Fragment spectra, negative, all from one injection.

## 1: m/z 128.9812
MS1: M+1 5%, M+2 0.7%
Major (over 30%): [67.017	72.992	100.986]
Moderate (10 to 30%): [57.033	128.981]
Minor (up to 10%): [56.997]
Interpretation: Likely formula C4H2O5 ([M-H]-, ion C4HO5-). It comes off at 85 s. Collision energy 30.
Assigned peaks: m/z 128.981 C4HO5- (precursor); m/z 100.986 C3HO4- (CO lost); m/z 72.992 C2HO3- (C2O2 lost); m/z 56.997 C2HO2- (C2O3 lost)

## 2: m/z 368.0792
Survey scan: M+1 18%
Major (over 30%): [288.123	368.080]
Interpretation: Likely copper adduct ion: CuC16H21N2O4-. It comes off at 86 s. Collision energy 30.

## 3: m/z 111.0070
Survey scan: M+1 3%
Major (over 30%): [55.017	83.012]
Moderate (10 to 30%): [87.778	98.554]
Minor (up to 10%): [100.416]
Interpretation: Likely formula C5H4O3 ([M-H]-, ion C5H3O3-). It comes off at 86 s. Collision energy 30.
Structure candidates for C5H4O3 [M-H]-, most likely first: 3-hydroxy-2H-pyran-2-one, O=c1occcc1O: 6%; 3-Hydroxy-4H-pyran-4-one, O=c1ccocc1O: 6%; 4-hydroxyfuran-3-carbaldehyde, O=Cc1cocc1O: 6%; 5-hydroxyfuran-2-carbaldehyde, O=Cc1ccc(O)o1: 4%; 5-oxo-2H-furan-3-carbaldehyde, O=CC1=CC(=O)OC1: 3%; none of these: 75%
Assigned peaks: m/z 83.012 C4H3O2- (CO lost); m/z 55.017 C3H3O- (C2O2 lost)

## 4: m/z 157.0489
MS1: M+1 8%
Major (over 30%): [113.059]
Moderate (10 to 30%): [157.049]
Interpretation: Likely formula C7H10O4 ([M-H]-, ion C7H9O4-). This scan alone may not settle the call. It comes off at 86 s. Collision energy 30.
Assigned peaks: m/z 157.049 C7H9O4- (precursor); m/z 113.059 C6H9O2- (CO2 lost)

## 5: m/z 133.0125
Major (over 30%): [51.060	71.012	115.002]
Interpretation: Tentative composition C4H5O5-. The spectrum may be mixed. It comes off at 87 s. Collision energy 30.
Assigned peaks: m/z 115.002 C4H3O4- (H2O lost); m/z 71.012 C3H3O2- (CH2O3 lost)

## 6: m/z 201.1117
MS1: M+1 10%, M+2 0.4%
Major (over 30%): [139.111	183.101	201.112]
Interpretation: Likely Sebacic acid, O=C(O)CCCCCCCCC(=O)O (C10H18O4, [M-H]-). Likely class: Fatty Acyls. It comes off at 88 s. Collision energy 30.
Structure candidates for C10H18O4 [M-H]-, most likely first: Sebacic acid, O=C(O)CCCCCCCCC(=O)O: 82%; none of these: 18%
Assigned peaks: m/z 201.112 C10H17O4- (precursor); m/z 183.101 C10H15O3- (H2O lost); m/z 139.111 C9H15O- (CH2O3 lost)

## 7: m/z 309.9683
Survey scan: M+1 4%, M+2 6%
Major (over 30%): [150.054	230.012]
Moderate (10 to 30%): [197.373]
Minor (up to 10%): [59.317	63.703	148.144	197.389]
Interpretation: Likely formula C8H9NO8S2 ([M-H]-, ion C8H8NO8S2-). It comes off at 90 s. Collision energy 30.
Assigned peaks: m/z 230.012 C8H8NO5S- (SO3 lost); m/z 150.054 C8H8NO2- (O6S2 lost)

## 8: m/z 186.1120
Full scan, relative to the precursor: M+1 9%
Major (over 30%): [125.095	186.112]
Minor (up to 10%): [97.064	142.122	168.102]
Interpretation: Tentatively 9-amino-9-oxononanoic acid, NC(=O)CCCCCCCC(=O)O (C9H17NO3, [M-H]-). Likely class: Fatty Acyls. It comes off at 91 s. Collision energy 30.
Structure candidates for C9H17NO3 [M-H]-, most likely first: 9-amino-9-oxononanoic acid, NC(=O)CCCCCCCC(=O)O: 62%; 8-amino-2-methyl-8-oxooctanoic acid, CC(CCCCCC(N)=O)C(=O)O: 4%; none of these: 34%
Assigned peaks: m/z 186.112 C9H16NO3- (precursor); m/z 142.122 C8H16NO- (CO2 lost); m/z 125.095 C8H13O- (CH3NO2 lost); m/z 97.064 C6H9O- (C3H7NO2 lost)

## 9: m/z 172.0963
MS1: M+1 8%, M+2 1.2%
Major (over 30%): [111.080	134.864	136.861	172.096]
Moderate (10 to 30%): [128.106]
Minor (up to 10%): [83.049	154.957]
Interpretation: Tentative composition C8H14NO3-. It comes off at 92 s. Collision energy 30.

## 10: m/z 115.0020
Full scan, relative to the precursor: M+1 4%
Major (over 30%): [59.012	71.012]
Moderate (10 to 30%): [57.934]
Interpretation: Tentative composition C4H3O4-. It comes off at 93 s. Collision energy 30.
Structure candidates for C4H4O4 [M-H]-, most likely first: Fumaric acid, O=C(O)C=CC(=O)O: 27%; none of these: 73%
Assigned peaks: m/z 71.012 C3H3O2- (CO2 lost); m/z 59.012 C2H3O2- (C2O2 lost)

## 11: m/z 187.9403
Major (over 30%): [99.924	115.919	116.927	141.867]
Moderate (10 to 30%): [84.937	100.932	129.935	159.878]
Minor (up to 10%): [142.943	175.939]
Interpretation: Likely inorganic or metal-containing ion. It comes off at 94 s. Collision energy 30.

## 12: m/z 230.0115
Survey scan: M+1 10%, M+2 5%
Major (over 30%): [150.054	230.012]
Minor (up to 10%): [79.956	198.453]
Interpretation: C8H9NO5S, seen as [M-H]-; assigned to Paracetamol sulfate, CC(=O)Nc1ccc(OS(=O)(=O)O)cc1. It comes off at 95 s. Collision energy 30.
Structure candidates for C8H9NO5S [M-H]-, most likely first: Paracetamol sulfate, CC(=O)Nc1ccc(OS(=O)(=O)O)cc1: 96%; none of these: 4%
Assigned peaks: m/z 230.012 C8H8NO5S- (precursor); m/z 150.054 C8H8NO2- from *Oc1ccc(NC(C)=O)cc1

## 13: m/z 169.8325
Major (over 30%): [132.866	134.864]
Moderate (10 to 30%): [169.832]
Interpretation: Likely inorganic or metal-containing ion. This scan alone may not settle the call. It comes off at 96 s. Collision energy 30.

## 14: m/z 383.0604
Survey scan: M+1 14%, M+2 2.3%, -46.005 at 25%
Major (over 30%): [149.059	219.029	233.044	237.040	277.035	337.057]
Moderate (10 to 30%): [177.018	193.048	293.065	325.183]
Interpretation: Tentative formulas, best first: C17H11N4O7- (94% of fragment height); C17H19O6S2- (94% of fragment height); C13H19O11S- (94% of fragment height). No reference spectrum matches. It comes off at 97 s. Collision energy 30.

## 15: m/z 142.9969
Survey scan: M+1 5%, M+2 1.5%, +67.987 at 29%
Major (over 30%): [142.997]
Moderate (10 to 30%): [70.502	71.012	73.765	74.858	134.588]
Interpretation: Tentative composition C5H3O5-. This scan alone may not settle the call. It comes off at 98 s. Collision energy 30.

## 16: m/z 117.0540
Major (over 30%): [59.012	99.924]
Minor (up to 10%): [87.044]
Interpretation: Ion formula C5H9O3-; adduct and structure open. This scan alone may not settle the call. The spectrum may be mixed. It comes off at 98 s. Collision energy 30.

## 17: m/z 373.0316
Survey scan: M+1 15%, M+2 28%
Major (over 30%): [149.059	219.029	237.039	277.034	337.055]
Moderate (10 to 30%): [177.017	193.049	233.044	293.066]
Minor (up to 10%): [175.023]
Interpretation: Likely formula C15H14O9 ([M+Cl]-, ion C15H14ClO9-). It comes off at 99 s. Collision energy 30.
Structure candidates for C15H14O9 [M+Cl]-, most likely first: O=C1CC(c2ccc(O)c(O)c2)C2(O1)C(=O)OC1C(O)COC12O (in silico): 7%; O=C1CC(c2cc(O)cc(O)c2)C2(O1)C(=O)OC1C(O)COC12O: 6%; O=C1CC(c2ccc(O)c(O)c2)C2(O1)C(=O)OC(C(O)CO)C2=O (in silico): 4%; none of these: 83%
Assigned peaks: m/z 337.055 C15H13O9- (HCl lost); m/z 293.066 C14H13O7- (CHClO2 lost); m/z 277.034 C13H9O7- (C2H5ClO2 lost); m/z 237.039 C11H9O6- (C4H5ClO3 lost); m/z 233.044 C12H9O5- (C3H5ClO4 lost); m/z 219.029 C11H7O5- (C4H7ClO4 lost); m/z 193.049 C10H9O4- (C5H5ClO5 lost); m/z 177.017 C9H5O4- (C6H9ClO5 lost); m/z 175.023 C6H7O6- (C9H7ClO3 lost); m/z 149.059 C9H9O2-

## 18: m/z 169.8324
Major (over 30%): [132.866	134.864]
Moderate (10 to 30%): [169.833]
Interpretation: Likely inorganic or metal-containing ion. This scan alone may not settle the call. It comes off at 100 s. Collision energy 30.

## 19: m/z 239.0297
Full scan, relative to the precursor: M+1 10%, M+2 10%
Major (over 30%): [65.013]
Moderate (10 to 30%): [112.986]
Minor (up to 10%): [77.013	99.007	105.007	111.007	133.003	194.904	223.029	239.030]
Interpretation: Tentative composition C9H7N2O6-. It comes off at 100 s. Collision energy 30.
Assigned peaks: m/z 239.030 C9H7N2O6- (precursor); m/z 112.986 C4HO4- (C5H6N2O2 lost); m/z 111.007 C5H3O3- (C4H4N2O3 lost); m/z 99.007 C4H3O3- (C5H4N2O3 lost); m/z 77.013 C4HN2- (C5H6O6 lost); m/z 65.013 C3HN2- (C6H6O6 lost)

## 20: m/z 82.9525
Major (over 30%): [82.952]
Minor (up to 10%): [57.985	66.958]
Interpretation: Likely inorganic or metal-containing ion. This scan alone may not settle the call. It comes off at 101 s. Collision energy 30.

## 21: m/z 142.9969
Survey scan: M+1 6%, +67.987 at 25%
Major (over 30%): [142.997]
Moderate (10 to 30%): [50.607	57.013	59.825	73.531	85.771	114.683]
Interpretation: Tentative composition C5H3O5-. This scan alone may not settle the call. Much of the strong signal is not assigned to this ion. It comes off at 101 s. Collision energy 30.

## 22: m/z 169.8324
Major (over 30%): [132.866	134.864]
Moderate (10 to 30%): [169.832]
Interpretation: Likely inorganic or metal-containing ion. This scan alone may not settle the call. It comes off at 103 s. Collision energy 30.

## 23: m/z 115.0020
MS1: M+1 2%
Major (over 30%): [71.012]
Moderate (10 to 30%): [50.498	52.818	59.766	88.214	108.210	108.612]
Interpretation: Ion formula C4H3O4-; adduct and structure open. This scan alone may not settle the call. It comes off at 105 s. Collision energy 30.

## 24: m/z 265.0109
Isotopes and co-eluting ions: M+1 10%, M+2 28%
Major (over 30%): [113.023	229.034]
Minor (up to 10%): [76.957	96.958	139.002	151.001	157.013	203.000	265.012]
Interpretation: Tentative composition C9H10ClO7-. Another ion of the same compound would help confirm this. It comes off at 106 s. Collision energy 30.
Assigned peaks: m/z 265.012 C9H10ClO7- (precursor); m/z 229.034 C9H9O7- (HCl lost); m/z 157.013 C6H5O5- (C3H5ClO2 lost); m/z 113.023 C5H5O3- (C4H5ClO4 lost)

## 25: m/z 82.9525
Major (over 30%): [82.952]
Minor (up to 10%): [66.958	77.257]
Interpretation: Likely inorganic or metal-containing ion. This scan alone may not settle the call. It comes off at 107 s. Collision energy 30.

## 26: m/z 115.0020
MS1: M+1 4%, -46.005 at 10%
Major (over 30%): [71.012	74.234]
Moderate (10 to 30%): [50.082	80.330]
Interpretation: Ion formula C4H3O4-; adduct and structure open. This scan alone may not settle the call. It comes off at 111 s. Collision energy 30.
Assigned peaks: m/z 71.012 C3H3O2- (CO2 lost)

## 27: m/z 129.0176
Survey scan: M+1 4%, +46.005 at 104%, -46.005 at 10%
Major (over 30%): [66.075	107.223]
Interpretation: Tentative composition C5H5O4-. This scan alone may not settle the call. Much of the strong signal is not assigned to this ion. It comes off at 113 s. Collision energy 30.

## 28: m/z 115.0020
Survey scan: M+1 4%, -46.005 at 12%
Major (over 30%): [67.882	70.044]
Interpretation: Ion formula C4H3O4-; adduct and structure open. This scan alone may not settle the call. It comes off at 115 s. Collision energy 30.

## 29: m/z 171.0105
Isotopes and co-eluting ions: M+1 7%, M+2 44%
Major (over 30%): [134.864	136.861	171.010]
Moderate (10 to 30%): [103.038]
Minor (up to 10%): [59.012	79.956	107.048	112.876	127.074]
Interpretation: Ion formula C7H7O3S-; adduct and structure open. Much of the strong signal is not assigned to this ion. It comes off at 117 s. Collision energy 30.

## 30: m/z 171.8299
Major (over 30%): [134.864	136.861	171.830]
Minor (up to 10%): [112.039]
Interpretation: Likely inorganic or metal-containing ion. This scan alone may not settle the call. It comes off at 117 s. Collision energy 30.

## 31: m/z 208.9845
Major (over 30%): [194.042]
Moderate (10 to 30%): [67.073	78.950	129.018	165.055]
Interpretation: Tentative composition C6H6ClO6-. Another ion of the same compound would help confirm this. The spectrum may be mixed. It comes off at 119 s. Collision energy 30.

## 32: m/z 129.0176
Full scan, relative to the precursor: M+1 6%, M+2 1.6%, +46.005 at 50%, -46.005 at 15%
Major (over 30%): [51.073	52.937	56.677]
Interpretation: Tentative composition C5H5O4-. This scan alone may not settle the call. Much of the strong signal is not assigned to this ion. It comes off at 120 s. Collision energy 30.

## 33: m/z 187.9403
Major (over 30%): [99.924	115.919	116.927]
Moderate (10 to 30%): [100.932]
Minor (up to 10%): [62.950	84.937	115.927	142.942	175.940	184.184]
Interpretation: Likely inorganic or metal-containing ion. It comes off at 121 s. Collision energy 30.

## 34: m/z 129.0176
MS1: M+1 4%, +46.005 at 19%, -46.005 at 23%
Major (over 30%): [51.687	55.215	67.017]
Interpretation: Ion formula C5H5O4-; adduct and structure open. This scan alone may not settle the call. Much of the strong signal is not assigned to this ion. It comes off at 123 s. Collision energy 30.

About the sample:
Source: Homo sapiens
MS platform: Thermo Q Exactive Plus Orbitrap
Method: HILIC, negative mode
Material: jejunum lumen supernatant
Time: time point 5
Sample: factor: Time point 5
Data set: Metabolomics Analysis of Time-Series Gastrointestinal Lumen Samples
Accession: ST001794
